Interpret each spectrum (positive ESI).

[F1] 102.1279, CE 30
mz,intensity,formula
51.0114,7,
56.0498,49,
58.0655,79,C3H8N+
60.0447,49,
60.0810,10,C3H10N+
72.0810,28,C4H10N+
74.0600,24,
74.0965,158,C4H12N+
84.0445,14,
85.0285,40,
102.1279,999,C6H16N+ precursor
Annotation: Tentatively Triethylamine, CCN(CC)CC (C6H15N, [M+H]+). Likely class: Organonitrogen compounds. Estimated probability 0.69. Elutes at 814 s.
Structure candidates for C6H15N [M+H]+, most likely first: Triethylamine, CCN(CC)CC: 0.69 | hexylamine, CCCCCCN: 0.05 | none of these: 0.26

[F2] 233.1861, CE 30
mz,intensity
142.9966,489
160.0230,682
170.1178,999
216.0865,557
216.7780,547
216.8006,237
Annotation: Ion formula probably C11H25N2O3+. Some main peaks are unassigned, so the spectrum may be mixed. The spectrum may be mixed. Elutes at 804 s.

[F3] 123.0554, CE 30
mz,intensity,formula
80.0495,119,C5H6N+
108.9432,27,
123.0555,999,C6H7N2O+ precursor
Annotation: Tentatively Nicotinamide, NC(=O)c1cccnc1 (C6H6N2O, [M+H]+). This scan alone may not settle the call. Estimated probability 0.56. Elutes at 808 s.
Structure candidates for C6H6N2O [M+H]+, most likely first: Nicotinamide, NC(=O)c1cccnc1: 0.56 | Isonicotinamide, NC(=O)c1ccncc1: 0.14 | none of these: 0.30

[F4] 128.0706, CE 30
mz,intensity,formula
63.9926,134,
71.5587,114,
82.0653,674,C5H8N+
128.0704,999,C6H10NO2+ precursor
Annotation: C6H10NO2+; most likely C6H9NO2 as [M+H]+. No structure assigned. This scan alone may not settle the call. Estimated probability 0.78. Elutes at 809 s.

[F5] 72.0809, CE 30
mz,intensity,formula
55.0546,494,C4H7+
57.0577,182,
67.4953,22,
72.0809,999,C4H10N+ precursor
Annotation: Ion formula C4H10N+; adduct and structure open. May be an in-source fragment. Estimated probability 1.00. Elutes at 814 s.

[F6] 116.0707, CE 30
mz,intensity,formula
50.3121,35,
51.8663,33,
65.2722,31,
70.0653,999,C4H8N+
70.8436,37,
86.5196,32,
116.0707,260,C5H10NO2+ precursor
Annotation: Tentatively Proline, O=C(O)C1CCCN1 (C5H9NO2, [M+H]+). This scan alone may not settle the call. Estimated probability 0.68. Elutes at 810 s.
Structure candidates for C5H9NO2 [M+H]+, most likely first: Proline, O=C(O)C1CCCN1: 0.68 | 2-(prop-1-enylamino)acetic acid, CC=CNCC(=O)O: 0.07 | none of these: 0.25

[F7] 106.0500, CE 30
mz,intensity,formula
60.0447,999,C2H6NO+
64.9273,316,
88.0394,127,C3H6NO2+
106.0498,55,C3H8NO3+ precursor
Annotation: Tentatively SERINE, NC(CO)C(=O)O (C3H7NO3, [M+H]+). Estimated probability 0.62. Elutes at 815 s.
Structure candidates for C3H7NO3 [M+H]+, most likely first: SERINE, NC(CO)C(=O)O: 0.62 | none of these: 0.38

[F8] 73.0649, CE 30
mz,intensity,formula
52.6009,48,
54.5342,49,
55.0546,999,C4H7+
73.0650,207,C4H9O+ precursor
Annotation: Ion formula C4H9O+; adduct and structure open. This scan alone may not settle the call. Estimated probability 0.98. Elutes at 815 s.
Structure candidates for C4H8O [M+H]+, most likely first: 2-methylpropanal, CC(C)C=O: 0.13 | Butanone, CCC(C)=O: 0.08 | Butanal, CCCC=O: 0.04 | none of these: 0.75

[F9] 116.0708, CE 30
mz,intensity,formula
55.2201,31,
70.0653,999,C4H8N+ pyrrolinium (proline/pyrrolidine immonium)
85.7088,33,
89.3126,33,
91.8002,35,
116.0706,252,C5H10NO2+ precursor
Annotation: Likely Proline, O=C(O)C1CCCN1 (C5H9NO2, [M+H]+). This scan alone may not settle the call. Estimated probability 0.84. Elutes at 800 s.
Structure candidates for C5H9NO2 [M+H]+, most likely first: Proline, O=C(O)C1CCCN1: 0.84 | none of these: 0.16

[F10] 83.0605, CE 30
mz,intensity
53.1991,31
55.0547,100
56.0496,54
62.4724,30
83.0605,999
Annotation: C4H7N2+; most likely C4H6N2 as [M+H]+. No structure assigned. Elutes at 807 s.

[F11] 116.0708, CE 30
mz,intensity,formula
61.3789,35,
70.0653,999,C4H8N+
96.4663,33,
116.0706,330,C5H10NO2+ precursor
Annotation: C5H10NO2+; most likely C5H9NO2 as [M+H]+. No structure assigned. This scan alone may not settle the call. Estimated probability 0.73. Elutes at 803 s.
Structure candidates for C5H9NO2 [M+H]+, most likely first: Proline, O=C(O)C1CCCN1: 0.32 | none of these: 0.68

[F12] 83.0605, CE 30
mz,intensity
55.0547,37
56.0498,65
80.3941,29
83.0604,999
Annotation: C4H7N2+; most likely C4H6N2 as [M+H]+. No structure assigned. Elutes at 811 s.

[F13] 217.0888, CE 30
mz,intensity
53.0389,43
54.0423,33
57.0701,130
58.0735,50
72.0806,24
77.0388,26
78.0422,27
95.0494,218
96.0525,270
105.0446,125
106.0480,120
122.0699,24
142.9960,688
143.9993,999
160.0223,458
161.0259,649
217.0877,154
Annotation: Probably not a sample metabolite as such: magnesium adduct ion, MgC4H16N3O4Na+. Estimated probability 0.55. Elutes at 813 s.

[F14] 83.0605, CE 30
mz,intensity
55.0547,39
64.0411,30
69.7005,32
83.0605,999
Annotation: Ion formula C4H7N2+; adduct and structure open. Elutes at 800 s.

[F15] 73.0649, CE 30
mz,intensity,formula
55.0545,999,C4H7+
63.4677,49,
65.1190,52,
73.0648,258,C4H9O+ precursor
Annotation: Ion formula C4H9O+; adduct and structure open. This scan alone may not settle the call. Estimated probability 0.98. Elutes at 810 s.
Structure candidates for C4H8O [M+H]+, most likely first: 2-methylpropanal, CC(C)C=O: 0.13 | Butanone, CCC(C)=O: 0.07 | Butanal, CCCC=O: 0.03 | none of these: 0.77

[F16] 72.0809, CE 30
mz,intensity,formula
55.0182,29,
55.0546,515,C4H7+
57.0577,118,
69.0938,23,
72.0809,999,C4H10N+ precursor
Annotation: Ion formula C4H10N+; adduct and structure open. May be an in-source fragment. Estimated probability 1.00. Elutes at 809 s.

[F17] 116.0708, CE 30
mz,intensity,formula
54.1438,32,
62.8769,37,
65.6566,34,
70.0653,999,C4H8N+
71.6357,38,
86.8046,34,
116.0708,275,C5H10NO2+ precursor
Annotation: C5H10NO2+; most likely C5H9NO2 as [M+H]+. No structure assigned. This scan alone may not settle the call. Estimated probability 0.73. Elutes at 807 s.
Structure candidates for C5H9NO2 [M+H]+, most likely first: Proline, O=C(O)C1CCCN1: 0.32 | none of these: 0.68

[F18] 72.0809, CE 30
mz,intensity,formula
55.0546,497,C4H7+
57.0577,159,
60.5111,24,
68.2669,22,
72.0809,999,C4H10N+ precursor
Annotation: Ion formula C4H10N+; adduct and structure open. May be an in-source fragment. Estimated probability 1.00. Elutes at 802 s.

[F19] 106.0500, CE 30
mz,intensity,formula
60.0447,999,C2H6NO+
64.9274,321,
72.2514,64,
80.4081,66,
88.0393,102,C3H6NO2+
Annotation: Tentatively SERINE, NC(CO)C(=O)O (C3H7NO3, [M+H]+). Estimated probability 0.62. Elutes at 804 s.
Structure candidates for C3H7NO3 [M+H]+, most likely first: SERINE, NC(CO)C(=O)O: 0.62 | none of these: 0.38

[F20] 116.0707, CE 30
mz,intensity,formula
70.0653,999,C4H8N+ pyrrolinium (proline/pyrrolidine immonium)
101.1104,35,
116.0708,284,C5H10NO2+ precursor
Annotation: Likely Proline, O=C(O)C1CCCN1 (C5H9NO2, [M+H]+). This scan alone may not settle the call. Estimated probability 0.89. Elutes at 813 s.
Structure candidates for C5H9NO2 [M+H]+, most likely first: Proline, O=C(O)C1CCCN1: 0.89 | none of these: 0.11

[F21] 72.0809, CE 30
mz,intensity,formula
54.4035,18,
55.0546,543,C4H7+
57.0576,173,
63.6058,20,
72.0810,999,C4H10N+ precursor
Annotation: Ion formula C4H10N+; adduct and structure open. May be an in-source fragment. Estimated probability 1.00. Elutes at 805 s.

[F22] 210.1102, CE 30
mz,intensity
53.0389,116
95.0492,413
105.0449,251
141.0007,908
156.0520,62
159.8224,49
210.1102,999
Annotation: Ion formula C9H17NNaO3+; adduct and structure open. This ion alone may not settle the call. Elutes at 808 s.

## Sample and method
Species: Arabidopsis thaliana
MS platform: Thermo Q Exactive HF hybrid Orbitrap
Run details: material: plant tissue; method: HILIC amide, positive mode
Dataset: Arabidopsis Nit1 knockout metabolomics
